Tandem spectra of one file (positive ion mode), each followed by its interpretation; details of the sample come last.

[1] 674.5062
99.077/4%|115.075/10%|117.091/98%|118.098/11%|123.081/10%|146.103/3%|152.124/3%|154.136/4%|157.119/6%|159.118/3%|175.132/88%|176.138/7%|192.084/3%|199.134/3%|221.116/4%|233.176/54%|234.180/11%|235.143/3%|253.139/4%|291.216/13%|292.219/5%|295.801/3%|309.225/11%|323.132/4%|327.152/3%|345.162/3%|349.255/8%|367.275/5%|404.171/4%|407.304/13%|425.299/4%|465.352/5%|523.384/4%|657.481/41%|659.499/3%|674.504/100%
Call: Tentatively PPG (11), CC(O)COC(C)COC(C)COC(C)COC(C)COC(C)COC(C)COC(C)COC(C)COC(C)COC(C)CO or a related isomer (C33H68O12, [M+NH4]+). Likely class: Organooxygen compounds. Retention 282 s.
Possible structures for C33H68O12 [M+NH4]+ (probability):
  0.35 PPG (11), CC(O)COC(C)COC(C)COC(C)COC(C)COC(C)COC(C)COC(C)COC(C)COC(C)COC(C)CO
  0.65 something else
Fragment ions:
  674.504 precursor
  657.481 C33H69O12+ (NH3 lost)
  349.255 C25H33O+
  291.216 C15H31O5+
  233.176 C12H25O4+
  123.081 C8H11O+
  117.091 C6H13O2+
  115.075 C6H11O2+

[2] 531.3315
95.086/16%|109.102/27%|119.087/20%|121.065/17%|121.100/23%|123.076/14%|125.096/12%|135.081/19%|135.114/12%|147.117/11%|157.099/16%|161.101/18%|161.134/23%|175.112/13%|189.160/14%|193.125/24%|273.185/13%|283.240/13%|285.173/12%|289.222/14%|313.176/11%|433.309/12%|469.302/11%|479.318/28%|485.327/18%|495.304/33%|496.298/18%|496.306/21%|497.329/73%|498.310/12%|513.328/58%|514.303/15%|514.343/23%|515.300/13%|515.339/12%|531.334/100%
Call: Ion formula probably C31H47O7+. Retention 283 s.

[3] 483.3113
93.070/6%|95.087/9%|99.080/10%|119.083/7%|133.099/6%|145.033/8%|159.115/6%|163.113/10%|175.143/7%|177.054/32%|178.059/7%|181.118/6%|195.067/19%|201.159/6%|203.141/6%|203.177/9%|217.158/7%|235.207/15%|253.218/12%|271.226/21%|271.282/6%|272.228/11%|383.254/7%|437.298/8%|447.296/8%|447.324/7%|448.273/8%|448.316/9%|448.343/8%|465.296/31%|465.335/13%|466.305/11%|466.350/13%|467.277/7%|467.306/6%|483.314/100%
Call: Mass differences fit H2O + NH3 to 448.273. Low-mass fragments fit 163.113 C11H15O+, 93.070 C7H9+. Formula: undetermined. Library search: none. Retention 283 s.

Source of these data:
Source given for the study: eudicotyledons
Mass spectrometer: Maxis II q-TOF
Study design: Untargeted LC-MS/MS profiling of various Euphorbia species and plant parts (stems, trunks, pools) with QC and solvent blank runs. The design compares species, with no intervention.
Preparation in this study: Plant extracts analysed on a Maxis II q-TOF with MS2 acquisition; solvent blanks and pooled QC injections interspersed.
Data set: Various plant parts
MassIVE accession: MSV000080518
